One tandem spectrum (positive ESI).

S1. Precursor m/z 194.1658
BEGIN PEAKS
194.166   100% "precursor"
126.116   31%
135.044   5%
149.071   4%
58.066   2% "C3H8N+ (C8H12N2 lost)"
127.119   1%
125.108   1%
89.060   1%
111.092   1%
133.087   1%
END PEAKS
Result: Tentative composition C11H20N3+. This ion alone may not settle the call. Confidence 0.70. RT = 81 s

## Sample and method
Organism or sample type: Homo sapiens
MS platform: Q Exactive
Method: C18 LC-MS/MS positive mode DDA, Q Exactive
Treatment: peroxymonosulfate bleaching
Material: tooth crown (enamel and dentin)
Project: phase 3 300 human teeth samples
Repository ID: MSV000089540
